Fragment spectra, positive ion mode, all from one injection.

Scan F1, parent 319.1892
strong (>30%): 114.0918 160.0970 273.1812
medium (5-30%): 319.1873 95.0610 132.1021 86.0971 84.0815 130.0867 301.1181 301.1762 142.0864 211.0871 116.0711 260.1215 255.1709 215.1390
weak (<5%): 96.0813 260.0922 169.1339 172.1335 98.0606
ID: Best ion formula, uncertain: C14H27N2O6+. tR 2.7 min.
Assigned peaks: 84.0815 C5H10N+; 86.0971 C5H12N+; 95.0610 C5H7N2+; 96.0813 C6H10N+; 114.0918 C6H12NO+; 116.0711 C5H10NO2+; 130.0867 C6H12NO2+; 132.1021 C6H14NO2+; 142.0864 C7H12NO2+; 160.0970 C7H14NO3+; 215.1390 C10H19N2O3+; 255.1709 C13H23N2O3+ loss of CH2O2 + H2O; 273.1812 C13H25N2O4+ loss of CH2O2; 301.1762 C14H25N2O5+ loss of H2O; 319.1873 C14H27N2O6+ precursor

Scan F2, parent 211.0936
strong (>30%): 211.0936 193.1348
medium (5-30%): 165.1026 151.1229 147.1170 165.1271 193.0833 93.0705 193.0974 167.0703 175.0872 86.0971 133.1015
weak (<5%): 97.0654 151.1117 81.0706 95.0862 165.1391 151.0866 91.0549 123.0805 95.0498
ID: Precursor loses H2O to 193.0833. Small ions: 165.1026 C9H13N2O+, 97.0654 C6H9O+, 95.0862 C7H11+, 81.0706 C6H9+. No confident formula. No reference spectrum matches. tR 2.7 min.

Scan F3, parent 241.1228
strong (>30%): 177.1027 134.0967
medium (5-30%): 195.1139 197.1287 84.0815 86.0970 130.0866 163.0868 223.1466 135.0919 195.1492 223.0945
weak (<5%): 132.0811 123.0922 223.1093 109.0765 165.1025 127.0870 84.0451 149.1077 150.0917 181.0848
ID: Small ions: 135.0919 C8H11N2+, 134.0967 C9H12N+, 86.0970 C5H12N+, 84.0815 C5H10N+. Commonly read as 84.0815 (lysine or pipecolate immonium), though other structures fit. No confident formula. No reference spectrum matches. tR 2.8 min.

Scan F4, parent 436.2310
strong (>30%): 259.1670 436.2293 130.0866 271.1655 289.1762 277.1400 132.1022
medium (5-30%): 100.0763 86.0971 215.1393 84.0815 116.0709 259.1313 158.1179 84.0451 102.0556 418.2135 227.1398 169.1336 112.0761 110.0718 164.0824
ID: Small ions: 158.1179 C8H16NO2+, 132.1022 C6H14NO2+, 130.0866 C6H12NO2+, 116.0709 C5H10NO2+, 112.0761 C6H10NO+, 102.0556 C4H8NO2+, 100.0763 C5H10NO+, 86.0971 C5H12N+, 84.0815 C5H10N+, 84.0451 C4H6NO+. Commonly read as 86.0971 (leucine or isoleucine immonium), 84.0815 (lysine or pipecolate immonium), though other structures fit. No confident formula. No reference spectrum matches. tR 2.8 min.

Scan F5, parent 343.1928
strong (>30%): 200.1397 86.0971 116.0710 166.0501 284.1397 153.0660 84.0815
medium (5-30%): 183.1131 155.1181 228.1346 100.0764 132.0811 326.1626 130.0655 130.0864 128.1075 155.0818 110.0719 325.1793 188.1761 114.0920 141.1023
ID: Small ions: 132.0811 C9H10N+, 130.0864 C6H12NO2+, 130.0655 C9H8N+, 128.1075 C7H14NO+, 116.0710 C5H10NO2+, 114.0920 C6H12NO+, 100.0764 C5H10NO+, 86.0971 C5H12N+, 84.0815 C5H10N+. Commonly read as 86.0971 (leucine or isoleucine immonium), 84.0815 (lysine or pipecolate immonium), though other structures fit. No confident formula. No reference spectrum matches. tR 2.8 min.

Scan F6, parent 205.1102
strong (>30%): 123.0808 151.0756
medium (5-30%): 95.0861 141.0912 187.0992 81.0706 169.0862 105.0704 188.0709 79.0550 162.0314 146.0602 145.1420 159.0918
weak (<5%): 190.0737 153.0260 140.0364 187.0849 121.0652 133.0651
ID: Precursor loses H2O to 187.0992. Small ions: 159.0918 C10H11N2+, 95.0861 C7H11+, 81.0706 C6H9+. No confident formula. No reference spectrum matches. tR 2.8 min.

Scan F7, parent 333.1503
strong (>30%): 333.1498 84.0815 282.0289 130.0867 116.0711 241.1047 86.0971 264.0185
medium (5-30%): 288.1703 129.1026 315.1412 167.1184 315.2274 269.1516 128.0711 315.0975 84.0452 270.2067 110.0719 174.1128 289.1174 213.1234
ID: Precursor loses H2O to 315.1412. Small ions: 167.1184 C9H15N2O+, 130.0867 C6H12NO2+, 129.1026 C6H13N2O+, 128.0711 C6H10NO2+, 116.0711 C5H10NO2+, 86.0971 C5H12N+, 84.0815 C5H10N+, 84.0452 C4H6NO+. Commonly read as 86.0971 (leucine or isoleucine immonium), 84.0815 (lysine or pipecolate immonium), though other structures fit. No confident formula. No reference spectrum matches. tR 2.8 min.

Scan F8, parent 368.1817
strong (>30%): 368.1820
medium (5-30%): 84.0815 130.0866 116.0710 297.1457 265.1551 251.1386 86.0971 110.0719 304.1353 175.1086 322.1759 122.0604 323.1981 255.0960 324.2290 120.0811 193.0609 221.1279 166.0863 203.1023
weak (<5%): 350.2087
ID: Likely formula C17H25N3O6 ([M+H]+, ion C17H26N3O6+). tR 2.8 min.
Assigned peaks: 84.0815 C5H10N+; 86.0971 C5H12N+; 110.0719 C5H8N3+; 116.0710 C5H10NO2+; 120.0811 C8H10N+; 122.0604 C7H8NO+; 130.0866 C6H12NO2+; 166.0863 C9H12NO2+; 175.1086 C7H15N2O3+; 193.0609 C9H9N2O3+; 203.1023 C8H15N2O4+; 221.1279 C12H17N2O2+; 251.1386 C13H19N2O3+; 265.1551 C14H21N2O3+; 297.1457 C14H21N2O5+ loss of C3H5NO; 322.1759 C16H24N3O4+ loss of CH2O2; 368.1820 C17H26N3O6+ precursor

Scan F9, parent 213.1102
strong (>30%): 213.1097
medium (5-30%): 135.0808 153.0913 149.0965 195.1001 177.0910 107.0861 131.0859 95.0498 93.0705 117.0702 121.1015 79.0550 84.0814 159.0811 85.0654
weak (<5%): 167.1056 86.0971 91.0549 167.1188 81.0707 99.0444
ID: Precursor loses H2O to 195.1001, CH2O2 to 167.1056. Small ions: 167.1188 C9H15N2O+, 85.0654 C5H9O+, 84.0814 C5H10N+. Commonly read as 84.0814 (lysine or pipecolate immonium), though other structures fit. No confident formula. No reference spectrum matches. tR 2.8 min.

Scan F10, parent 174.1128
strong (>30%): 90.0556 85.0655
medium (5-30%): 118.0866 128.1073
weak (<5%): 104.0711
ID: Likely formula C8H15NO3 ([M+H]+, ion C8H16NO3+). This scan alone may not settle the call. tR 2.9 min.
Candidates for C8H15NO3 [M+H]+, with the chance of each: 3-methyl-2-(propanoylamino)butanoic acid, CCC(=O)NC(C(=O)O)C(C)C 0.07; 2-(propanoylamino)pentanoic acid, CCCC(NC(=O)CC)C(=O)O 0.03; other 0.90
Assigned peaks: 85.0655 C5H9O+ loss of C3H7NO2; 90.0556 C3H8NO2+ loss of C5H8O; 118.0866 C5H12NO2+ loss of C3H4O; 128.1073 C7H14NO+ loss of CH2O2

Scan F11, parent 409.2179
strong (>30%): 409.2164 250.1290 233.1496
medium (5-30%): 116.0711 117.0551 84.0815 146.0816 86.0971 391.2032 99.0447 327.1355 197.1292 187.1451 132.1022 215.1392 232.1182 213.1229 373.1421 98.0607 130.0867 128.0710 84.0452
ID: Small ions: 146.0816 C6H12NO3+, 132.1022 C6H14NO2+, 130.0867 C6H12NO2+, 128.0710 C6H10NO2+, 117.0551 C5H9O3+, 116.0711 C5H10NO2+, 99.0447 C5H7O2+, 98.0607 C5H8NO+, 86.0971 C5H12N+, 84.0815 C5H10N+, 84.0452 C4H6NO+. Commonly read as 86.0971 (leucine or isoleucine immonium), 84.0815 (lysine or pipecolate immonium), though other structures fit. Ranked ion formulas (unconfirmed): C17H33N2O9+ (score 0.38, explains 87%). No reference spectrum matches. tR 2.9 min.

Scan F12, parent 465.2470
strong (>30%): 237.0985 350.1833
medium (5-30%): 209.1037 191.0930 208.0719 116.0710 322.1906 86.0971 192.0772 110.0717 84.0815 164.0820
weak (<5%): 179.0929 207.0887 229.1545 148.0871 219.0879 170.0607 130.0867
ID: Best ion formula, uncertain: C21H33N6O6+. tR 2.9 min.
Assigned peaks: 84.0815 C5H10N+; 86.0971 C5H12N+; 110.0717 C5H8N3+; 116.0710 C5H10NO2+; 164.0820 C8H10N3O+; 191.0930 C9H11N4O+; 192.0772 C9H10N3O2+; 208.0719 C9H10N3O3+; 209.1037 C9H13N4O2+; 237.0985 C10H13N4O3+; 350.1833 C16H24N5O4+

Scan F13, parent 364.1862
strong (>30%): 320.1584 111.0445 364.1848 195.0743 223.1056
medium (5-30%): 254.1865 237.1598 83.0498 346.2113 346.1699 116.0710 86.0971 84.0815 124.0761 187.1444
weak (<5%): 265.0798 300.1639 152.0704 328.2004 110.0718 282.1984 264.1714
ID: Best ion formula, uncertain: C16H27N3NaO5+. Another ion of the same compound would help confirm this. tR 2.9 min.
Assigned peaks: 83.0498 C5H7O+; 84.0815 C5H10N+; 86.0971 C5H12N+; 110.0718 C5H8N3+; 111.0445 C6H7O2+; 116.0710 C5H10NO2+; 124.0761 C7H10NO+; 152.0704 C8H10NO2+; 187.1444 C9H19N2O2+; 195.0743 C7H12N2NaO3+; 223.1056 C9H16N2NaO3+; 237.1598 C13H21N2O2+; 254.1865 C13H24N3O2+; 265.0798 C10H14N2NaO5+ loss of C6H13N; 320.1584 C14H23N3NaO4+ loss of C2H4O; 364.1848 C16H27N3NaO5+ precursor

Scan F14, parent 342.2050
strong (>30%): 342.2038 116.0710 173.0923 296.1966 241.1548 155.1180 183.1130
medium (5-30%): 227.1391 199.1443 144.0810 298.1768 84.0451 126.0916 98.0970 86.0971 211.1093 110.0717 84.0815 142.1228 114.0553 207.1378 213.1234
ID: Best ion formula, uncertain: C16H28N3O5+. tR 2.9 min.
Assigned peaks: 84.0451 C4H6NO+; 84.0815 C5H10N+; 86.0971 C5H12N+; 98.0970 C6H12N+; 110.0717 C5H8N3+; 114.0553 C5H8NO2+; 116.0710 C5H10NO2+; 126.0916 C7H12NO+; 142.1228 C8H16NO+; 144.0810 C10H10N+; 155.1180 C8H15N2O+; 173.0923 C7H13N2O3+; 183.1130 C9H15N2O2+; 199.1443 C10H19N2O2+; 207.1378 C13H19O2+; 213.1234 C10H17N2O3+; 227.1391 C11H19N2O3+; 241.1548 C12H21N2O3+; 296.1966 C15H26N3O3+ loss of CH2O2; 298.1768 C14H24N3O4+ loss of C2H4O; 342.2038 C16H28N3O5+ precursor

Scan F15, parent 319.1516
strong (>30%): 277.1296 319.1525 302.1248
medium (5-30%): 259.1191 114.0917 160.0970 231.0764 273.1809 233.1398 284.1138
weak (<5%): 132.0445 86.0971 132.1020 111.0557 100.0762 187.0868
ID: Best ion formula, uncertain: C14H19N6O3+. This scan alone may not settle the call. tR 2.9 min.
Assigned peaks: 114.0917 C6H12NO+; 160.0970 C7H14NO3+; 231.0764 C12H11N2O3+ loss of C2H8N4; 233.1398 C12H17N4O+ loss of C2H2N2O2; 259.1191 C13H15N4O2+ loss of CH4N2O; 277.1296 C13H17N4O3+ loss of CH2N2; 284.1138 C14H14N5O2+ loss of H2O + NH3; 302.1248 C14H16N5O3+ loss of NH3; 319.1525 C14H19N6O3+ precursor

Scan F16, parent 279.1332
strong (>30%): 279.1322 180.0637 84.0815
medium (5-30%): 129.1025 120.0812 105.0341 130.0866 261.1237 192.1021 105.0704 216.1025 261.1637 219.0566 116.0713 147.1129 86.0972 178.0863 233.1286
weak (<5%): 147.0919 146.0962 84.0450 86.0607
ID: Precursor loses H2O to 261.1237, CH2O2 to 233.1286, C5H8O4 to 147.0919. Small ions: 147.1129 C6H15N2O2+, 147.0919 C9H11N2+, 146.0962 C10H12N+, 130.0866 C6H12NO2+, 129.1025 C6H13N2O+, 120.0812 C8H10N+, 116.0713 C5H10NO2+, 105.0704 C8H9+, 86.0972 C5H12N+, 86.0607 C4H8NO+, 84.0815 C5H10N+, 84.0450 C4H6NO+. Commonly read as 120.0812 (phenylalanine immonium), 86.0972 (leucine or isoleucine immonium), 84.0815 (lysine or pipecolate immonium), though other structures fit. No confident formula. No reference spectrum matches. tR 2.9 min.

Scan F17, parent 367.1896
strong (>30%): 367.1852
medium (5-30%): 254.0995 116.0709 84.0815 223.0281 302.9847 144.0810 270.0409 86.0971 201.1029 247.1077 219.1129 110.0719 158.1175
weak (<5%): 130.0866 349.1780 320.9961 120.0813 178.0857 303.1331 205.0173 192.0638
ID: Small ions: 144.0810 C10H10N+, 130.0866 C6H12NO2+, 120.0813 C8H10N+, 116.0709 C5H10NO2+, 86.0971 C5H12N+, 84.0815 C5H10N+. Commonly read as 120.0813 (phenylalanine immonium), 86.0971 (leucine or isoleucine immonium), 84.0815 (lysine or pipecolate immonium), though other structures fit. No confident formula. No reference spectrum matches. tR 3.0 min.

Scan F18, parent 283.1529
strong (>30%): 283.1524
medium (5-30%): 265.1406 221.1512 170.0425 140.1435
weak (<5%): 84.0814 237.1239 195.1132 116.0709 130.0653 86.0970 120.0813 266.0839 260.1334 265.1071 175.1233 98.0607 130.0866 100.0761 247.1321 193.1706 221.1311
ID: Small ions: 140.1435 C9H18N+, 130.0653 C9H8N+, 120.0813 C8H10N+, 116.0709 C5H10NO2+, 86.0970 C5H12N+, 84.0814 C5H10N+. Commonly read as 84.0814 (lysine or pipecolate immonium), though other structures fit. No confident formula. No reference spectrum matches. tR 3.0 min.

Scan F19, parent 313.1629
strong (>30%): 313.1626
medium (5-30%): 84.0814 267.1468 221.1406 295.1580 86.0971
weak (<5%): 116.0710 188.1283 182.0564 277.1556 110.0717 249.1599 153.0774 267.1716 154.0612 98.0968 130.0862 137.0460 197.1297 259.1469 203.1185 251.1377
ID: Small ions: 154.0612 C6H8N3O2+, 153.0774 C6H9N4O+, 137.0460 C5H5N4O+, 116.0710 C5H10NO2+, 98.0968 C6H12N+, 86.0971 C5H12N+, 84.0814 C5H10N+. Commonly read as 86.0971 (leucine or isoleucine immonium), 84.0814 (lysine or pipecolate immonium), though other structures fit. No confident formula. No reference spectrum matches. tR 3.0 min.

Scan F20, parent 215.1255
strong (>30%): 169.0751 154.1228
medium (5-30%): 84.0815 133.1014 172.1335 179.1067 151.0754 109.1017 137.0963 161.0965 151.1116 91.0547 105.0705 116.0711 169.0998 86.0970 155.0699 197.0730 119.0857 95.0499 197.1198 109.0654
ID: Small ions: 86.0970 C5H12N+, 84.0815 C5H10N+. Commonly read as 84.0815 (lysine or pipecolate immonium), though other structures fit. No confident formula. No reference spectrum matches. tR 3.0 min.

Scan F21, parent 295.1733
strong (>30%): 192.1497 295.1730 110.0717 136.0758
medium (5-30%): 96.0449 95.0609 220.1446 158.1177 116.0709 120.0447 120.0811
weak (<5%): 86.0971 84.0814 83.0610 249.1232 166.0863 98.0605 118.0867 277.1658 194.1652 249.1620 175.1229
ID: Small ions: 116.0709 C5H10NO2+, 96.0449 C5H6NO+, 95.0609 C5H7N2+. No confident formula. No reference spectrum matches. tR 3.0 min.

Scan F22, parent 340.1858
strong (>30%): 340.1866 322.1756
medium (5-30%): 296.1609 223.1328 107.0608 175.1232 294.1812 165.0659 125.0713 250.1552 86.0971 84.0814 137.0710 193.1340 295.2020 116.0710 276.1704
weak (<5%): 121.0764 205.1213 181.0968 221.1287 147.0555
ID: Precursor loses H2O to 322.1756, CH2O2 to 294.1812, CH2O2 + H2O to 276.1704. Ranked ion formulas (unconfirmed): C16H26N3O5+ (score 0.83, explains 96%). Top candidate: [M+H]+ of C16H25N3O5. If C16H26N3O5+: main product ions: 322.1756 C16H24N3O4+, 296.1609 C14H22N3O4+, 294.1812 C15H24N3O3+, 276.1704 C15H22N3O2+, 250.1552 C13H20N3O2+, 223.1328 C13H19O3+, 221.1287 C12H17N2O2+, 193.1340 C11H17N2O+, 181.0968 C9H13N2O2+, 175.1232 C11H15N2+, 165.0659 C8H9N2O2+, 147.0555 C8H7N2O+, 137.0710 C7H9N2O+, 125.0713 C6H9N2O+, 121.0764 C7H9N2+, 116.0710 C5H10NO2+, 107.0608 C6H7N2+, 86.0971 C5H12N+, 84.0814 C5H10N+. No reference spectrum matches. tR 3.0 min.

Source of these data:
Source: Mus musculus
Acquired on: Q Exactive
Preparation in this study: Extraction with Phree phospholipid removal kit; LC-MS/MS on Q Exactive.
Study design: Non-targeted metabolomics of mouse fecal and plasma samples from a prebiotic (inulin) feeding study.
Sample metadata: material: feces; treatment: inulin prebiotic; extract: Phree phospholipid removal kit
Study: Plasma and Fecal Samples
